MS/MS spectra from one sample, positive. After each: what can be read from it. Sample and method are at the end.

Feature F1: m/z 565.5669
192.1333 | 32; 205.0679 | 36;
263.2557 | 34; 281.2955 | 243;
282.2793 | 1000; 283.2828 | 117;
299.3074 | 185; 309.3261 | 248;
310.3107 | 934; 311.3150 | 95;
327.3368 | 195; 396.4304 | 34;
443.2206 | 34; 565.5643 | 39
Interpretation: Fragment formulas: 327.3368 C20H43N2O+, 310.3107 C20H40NO+, 309.3261 C20H41N2+, 282.2793 C18H36NO+, 281.2955 C18H37N2+. Likely N-[2-(hexadecanoylamino)ethyl]octadecanamide, CCCCCCCCCCCCCCCCCC(=O)NCCNC(=O)CCCCCCCCCCCCCCC or a close isomer (C36H72N2O2, [M+H]+). Confidence 0.73. RT = 11.3 min.
Possible structures for C36H72N2O2 [M+H]+ (probability): 73% N-[2-(hexadecanoylamino)ethyl]octadecanamide, CCCCCCCCCCCCCCCCCC(=O)NCCNC(=O)CCCCCCCCCCCCCCC; 27% none of these

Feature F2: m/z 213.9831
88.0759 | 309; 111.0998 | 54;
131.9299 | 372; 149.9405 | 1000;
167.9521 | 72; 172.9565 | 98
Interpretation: Likely inorganic or metal-containing ion. Confidence 0.80. RT = 11.3 min

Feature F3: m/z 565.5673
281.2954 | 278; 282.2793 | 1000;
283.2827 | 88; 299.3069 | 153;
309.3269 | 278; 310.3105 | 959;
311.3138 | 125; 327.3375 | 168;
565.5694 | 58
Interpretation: Fragment formulas: 310.3105 C20H40NO+, 282.2793 C18H36NO+, 281.2954 C18H37N2+. Likely N-[2-(hexadecanoylamino)ethyl]octadecanamide, CCCCCCCCCCCCCCCCCC(=O)NCCNC(=O)CCCCCCCCCCCCCCC or a close isomer (C36H72N2O2, [M+H]+). Likely class: Fatty Acyls. Confidence 0.73. RT = 10.8 min.
Possible structures for C36H72N2O2 [M+H]+ (probability): 73% N-[2-(hexadecanoylamino)ethyl]octadecanamide, CCCCCCCCCCCCCCCCCC(=O)NCCNC(=O)CCCCCCCCCCCCCCC; 27% none of these

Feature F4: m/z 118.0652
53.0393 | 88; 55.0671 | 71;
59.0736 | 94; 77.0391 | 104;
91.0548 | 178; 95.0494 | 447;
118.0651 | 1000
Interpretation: Neutral losses: HCN to 91.0548. Assigned ions: 91.0548 C7H7+, 77.0391 C6H5+. Ion formula C8H8N+; adduct and structure open. RT = 10.7 min

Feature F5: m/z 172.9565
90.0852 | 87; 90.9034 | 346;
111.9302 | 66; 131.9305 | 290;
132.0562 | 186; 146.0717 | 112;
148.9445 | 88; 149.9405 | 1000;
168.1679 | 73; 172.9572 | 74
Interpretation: Likely inorganic or metal-containing ion. Confidence 0.80. RT = 11.2 min

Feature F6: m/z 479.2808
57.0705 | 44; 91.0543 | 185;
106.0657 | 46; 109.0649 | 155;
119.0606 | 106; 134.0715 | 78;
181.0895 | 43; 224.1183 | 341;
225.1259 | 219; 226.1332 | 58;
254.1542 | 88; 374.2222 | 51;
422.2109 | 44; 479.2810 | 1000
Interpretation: Fragments: 224.1183 C14H14N3+, 91.0543 C7H7+. C31H35N4O+; most likely C31H34N4O as [M+H]+. No structure assigned. Confidence 0.88. RT = 11.4 min

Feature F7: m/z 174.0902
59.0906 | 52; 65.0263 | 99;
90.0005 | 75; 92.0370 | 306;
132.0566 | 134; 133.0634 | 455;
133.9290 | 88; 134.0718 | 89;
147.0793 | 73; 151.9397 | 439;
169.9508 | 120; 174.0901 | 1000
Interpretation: Neutral losses: HCN to 147.0793. Small ions: 134.0718 C7H8N3+. Formula: undetermined. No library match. RT = 10.7 min

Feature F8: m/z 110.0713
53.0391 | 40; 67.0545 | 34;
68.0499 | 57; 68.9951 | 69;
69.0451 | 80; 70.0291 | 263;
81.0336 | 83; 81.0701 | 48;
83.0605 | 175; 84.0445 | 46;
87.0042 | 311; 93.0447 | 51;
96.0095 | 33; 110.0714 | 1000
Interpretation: Neutral losses: NH3 to 93.0447, HCN to 83.0605. Ion formula probably C5H8N3+. This scan alone may not settle the call. RT = 11.8 min

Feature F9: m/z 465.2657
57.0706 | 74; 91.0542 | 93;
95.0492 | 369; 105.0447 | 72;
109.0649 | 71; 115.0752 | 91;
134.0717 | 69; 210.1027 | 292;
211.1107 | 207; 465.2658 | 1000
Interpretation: Ion formula probably C30H33N4O+. This scan alone may not settle the call. Confidence 0.89. RT = 11.0 min

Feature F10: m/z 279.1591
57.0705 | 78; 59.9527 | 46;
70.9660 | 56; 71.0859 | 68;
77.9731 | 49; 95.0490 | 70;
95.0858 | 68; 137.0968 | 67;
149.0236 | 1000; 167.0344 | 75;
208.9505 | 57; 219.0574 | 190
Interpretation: Assigned ions: 167.0344 C8H7O4+, 149.0236 C8H5O3+, 57.0705 C4H9+. C16H23O4+; most likely C16H22O4 as [M+H]+. No structure assigned. Confidence 0.95. RT = 11.6 min.
Possible structures for C16H22O4 [M+H]+ (probability): 30% Dibutyl phthalate, CCCCOC(=O)c1ccccc1C(=O)OCCCC; 6% Diisobutyl phthalate, CC(C)COC(=O)c1ccccc1C(=O)OCC(C)C; 64% none of these

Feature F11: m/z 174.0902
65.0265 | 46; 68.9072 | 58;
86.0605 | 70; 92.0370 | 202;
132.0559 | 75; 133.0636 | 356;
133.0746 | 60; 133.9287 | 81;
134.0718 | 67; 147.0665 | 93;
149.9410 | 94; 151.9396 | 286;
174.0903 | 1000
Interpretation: Small ions: 147.0665 C7H7N4+, 132.0559 C7H6N3+, 86.0605 C4H8NO+. Formula: undetermined. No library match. RT = 11.7 min

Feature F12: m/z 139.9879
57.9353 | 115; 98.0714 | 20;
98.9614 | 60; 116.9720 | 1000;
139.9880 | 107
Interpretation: Likely inorganic or metal-containing ion. Confidence 0.80. RT = 11.6 min

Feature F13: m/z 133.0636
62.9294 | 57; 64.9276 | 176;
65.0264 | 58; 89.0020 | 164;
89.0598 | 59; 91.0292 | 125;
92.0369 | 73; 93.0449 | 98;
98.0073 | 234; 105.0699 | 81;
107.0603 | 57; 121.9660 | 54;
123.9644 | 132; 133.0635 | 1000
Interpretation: Neutral losses: CO to 105.0699. Small ions: 105.0699 C8H9+, 93.0449 C5H5N2+, 91.0292 C5H3N2+. Formula: undetermined. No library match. RT = 10.9 min

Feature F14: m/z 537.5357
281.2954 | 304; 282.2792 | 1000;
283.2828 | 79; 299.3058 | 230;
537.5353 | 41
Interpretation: [M+H]+ of C34H68N2O2; a weak lead is N-[2-(hexadecanoylamino)ethyl]hexadecanamide, CCCCCCCCCCCCCCCC(=O)NCCNC(=O)CCCCCCCCCCCCCCC or something close to it. Confidence 0.68. RT = 11.5 min.
Possible structures for C34H68N2O2 [M+H]+ (probability): 68% N-[2-(hexadecanoylamino)ethyl]hexadecanamide, CCCCCCCCCCCCCCCC(=O)NCCNC(=O)CCCCCCCCCCCCCCC; 32% none of these

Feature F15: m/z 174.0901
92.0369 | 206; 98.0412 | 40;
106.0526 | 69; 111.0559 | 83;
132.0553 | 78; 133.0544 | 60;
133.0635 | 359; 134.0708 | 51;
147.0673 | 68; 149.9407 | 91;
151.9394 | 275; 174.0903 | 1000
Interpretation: Small ions: 132.0553 C7H6N3+. Formula: undetermined. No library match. RT = 11.2 min

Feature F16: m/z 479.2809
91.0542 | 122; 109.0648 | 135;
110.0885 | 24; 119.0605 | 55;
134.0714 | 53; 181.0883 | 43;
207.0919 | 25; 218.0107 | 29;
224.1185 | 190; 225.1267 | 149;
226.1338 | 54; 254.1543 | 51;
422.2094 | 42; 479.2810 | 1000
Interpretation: Fragments: 224.1185 C14H14N3+, 109.0648 C7H9O+, 91.0542 C7H7+. C31H35N4O+; most likely C31H34N4O as [M+H]+. No structure assigned. Confidence 0.88. RT = 10.9 min

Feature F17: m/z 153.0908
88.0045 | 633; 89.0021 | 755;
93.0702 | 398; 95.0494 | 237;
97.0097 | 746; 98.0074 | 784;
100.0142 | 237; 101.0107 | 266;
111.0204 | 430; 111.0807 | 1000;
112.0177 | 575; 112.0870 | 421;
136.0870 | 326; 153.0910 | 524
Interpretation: Neutral losses: C2H2O to 111.0807, C2H4O2 to 93.0702. Ion formula probably C9H13O2+. The call may need more than this one scan. RT = 11.5 min

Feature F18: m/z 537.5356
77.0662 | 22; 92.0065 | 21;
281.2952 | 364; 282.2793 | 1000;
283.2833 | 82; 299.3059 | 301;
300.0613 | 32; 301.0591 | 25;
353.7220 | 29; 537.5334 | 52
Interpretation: Fragments: 299.3059 C18H39N2O+, 282.2793 C18H36NO+, 281.2952 C18H37N2+. [M+H]+ of C34H68N2O2; a weak lead is N-[2-(hexadecanoylamino)ethyl]hexadecanamide, CCCCCCCCCCCCCCCC(=O)NCCNC(=O)CCCCCCCCCCCCCCC or something close to it. Confidence 0.64. RT = 11.0 min.
Possible structures for C34H68N2O2 [M+H]+ (probability): 64% N-[2-(hexadecanoylamino)ethyl]hexadecanamide, CCCCCCCCCCCCCCCC(=O)NCCNC(=O)CCCCCCCCCCCCCCC; 4% 2-hexyl-N-[2-(2-hexyldecanoylamino)ethyl]decanamide, CCCCCCCCC(CCCCCC)C(=O)NCCNC(=O)C(CCCCCC)CCCCCCCC; 32% none of these

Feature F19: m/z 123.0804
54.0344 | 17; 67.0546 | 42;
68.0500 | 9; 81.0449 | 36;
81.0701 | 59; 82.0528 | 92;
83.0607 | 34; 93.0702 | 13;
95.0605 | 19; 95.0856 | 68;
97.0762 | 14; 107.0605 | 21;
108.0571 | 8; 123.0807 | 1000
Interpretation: Neutral losses: CO to 95.0856, CH2O to 93.0702, C2H2O to 81.0701. Peaks explained: 95.0856 C7H11+, 93.0702 C7H9+, 81.0701 C6H9+, 67.0546 C5H7+. Ion formula C8H11O+; adduct and structure open. RT = 11.6 min

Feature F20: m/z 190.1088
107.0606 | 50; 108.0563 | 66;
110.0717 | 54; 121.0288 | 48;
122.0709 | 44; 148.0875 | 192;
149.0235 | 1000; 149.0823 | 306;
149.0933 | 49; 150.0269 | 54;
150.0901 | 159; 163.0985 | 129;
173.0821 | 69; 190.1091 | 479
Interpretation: Neutral losses: HCN to 163.0985. Ion formula C9H12N5+; adduct and structure open. Another ion of the same compound would help confirm this. RT = 10.9 min

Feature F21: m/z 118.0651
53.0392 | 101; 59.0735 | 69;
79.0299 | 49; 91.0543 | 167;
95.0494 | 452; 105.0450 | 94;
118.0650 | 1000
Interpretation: Neutral losses: HCN to 91.0543. Fragments: 91.0543 C7H7+, 53.0392 C4H5+. Ion formula C8H8N+; adduct and structure open. RT = 11.3 min

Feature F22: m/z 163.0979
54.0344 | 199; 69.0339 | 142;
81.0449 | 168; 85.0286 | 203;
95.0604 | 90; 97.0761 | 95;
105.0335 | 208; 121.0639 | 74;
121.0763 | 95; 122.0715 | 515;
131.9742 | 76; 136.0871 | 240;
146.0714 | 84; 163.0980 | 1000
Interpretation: Neutral losses: NH3 to 146.0714, HCN to 136.0871. Ion formula C8H11N4+; adduct and structure open. This scan alone may not settle the call. Confidence 0.98. RT = 10.9 min

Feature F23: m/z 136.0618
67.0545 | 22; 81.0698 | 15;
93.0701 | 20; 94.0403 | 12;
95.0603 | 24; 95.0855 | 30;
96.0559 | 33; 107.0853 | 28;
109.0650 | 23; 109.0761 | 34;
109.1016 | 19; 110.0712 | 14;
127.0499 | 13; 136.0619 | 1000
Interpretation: Fragment formulas: 96.0559 C4H6N3+, 94.0403 C4H4N3+. Ion formula probably C5H6N5+. RT = 11.7 min

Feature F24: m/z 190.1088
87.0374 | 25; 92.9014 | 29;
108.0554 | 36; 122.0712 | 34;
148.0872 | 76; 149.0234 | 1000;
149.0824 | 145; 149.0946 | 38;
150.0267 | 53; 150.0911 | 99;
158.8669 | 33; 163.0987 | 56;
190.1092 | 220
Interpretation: Ion formula C9H12N5+; adduct and structure open. Another ion of the same compound would help confirm this. Much of the strong signal is not assigned to this ion. RT = 11.5 min

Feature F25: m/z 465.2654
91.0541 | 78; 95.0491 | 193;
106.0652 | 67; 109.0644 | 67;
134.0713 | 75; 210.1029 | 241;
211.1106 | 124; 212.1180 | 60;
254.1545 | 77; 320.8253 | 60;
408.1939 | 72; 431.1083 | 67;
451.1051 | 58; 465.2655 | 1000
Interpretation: Ion formula C30H33N4O+; adduct and structure open. This scan alone may not settle the call. Confidence 0.90. RT = 11.5 min

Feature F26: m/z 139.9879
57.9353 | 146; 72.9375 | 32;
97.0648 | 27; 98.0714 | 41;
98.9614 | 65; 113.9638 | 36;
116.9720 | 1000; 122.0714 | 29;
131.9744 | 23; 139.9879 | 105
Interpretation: Probably not a sample metabolite as such: nickel adduct ion, NiC4H6N2+. Confidence 0.60. RT = 11.1 min

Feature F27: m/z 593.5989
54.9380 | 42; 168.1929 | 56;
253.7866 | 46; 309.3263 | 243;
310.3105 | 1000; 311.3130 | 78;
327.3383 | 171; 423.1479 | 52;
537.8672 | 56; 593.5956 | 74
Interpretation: Fragment formulas: 327.3383 C20H43N2O+, 310.3105 C20H40NO+, 309.3263 C20H41N2+. Likely CCCCCCCCCCCCCCCCCC(=O)NCCNC(=O)CCCCCCCCCCCCCCCCC or a close isomer (C38H76N2O2, [M+H]+). Confidence 0.75. RT = 11.0 min.
Possible structures for C38H76N2O2 [M+H]+ (probability): 75% CCCCCCCCCCCCCCCCCC(=O)NCCNC(=O)CCCCCCCCCCCCCCCCC; 25% none of these

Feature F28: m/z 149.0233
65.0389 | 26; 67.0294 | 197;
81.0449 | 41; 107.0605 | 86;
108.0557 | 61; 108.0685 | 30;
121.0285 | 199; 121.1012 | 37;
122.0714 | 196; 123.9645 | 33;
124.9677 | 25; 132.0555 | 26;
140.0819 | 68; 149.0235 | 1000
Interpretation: Neutral losses: CO to 121.0285. Assigned ions: 121.0285 C7H5O2+, 65.0389 C5H5+. Ion formula probably C8H5O3+. RT = 11.1 min

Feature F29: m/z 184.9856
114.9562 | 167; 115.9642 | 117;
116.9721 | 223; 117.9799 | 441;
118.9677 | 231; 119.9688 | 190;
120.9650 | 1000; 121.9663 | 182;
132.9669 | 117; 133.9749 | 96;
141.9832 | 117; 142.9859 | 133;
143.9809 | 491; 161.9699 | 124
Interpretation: Likely inorganic or metal-containing ion. Confidence 0.80. RT = 11.5 min

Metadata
MS platform: Q Exactive
Preparation in this study: Methanol extraction of cultures; C18 reversed-phase UHPLC, Thermo Q Exactive, positive polarity data-dependent LC-MS/MS.
This injection: treatment: iron added; run type: standard
Title: Cheese culture extracts 20190516
Tags: cheese, bacteria, siderophore
MassIVE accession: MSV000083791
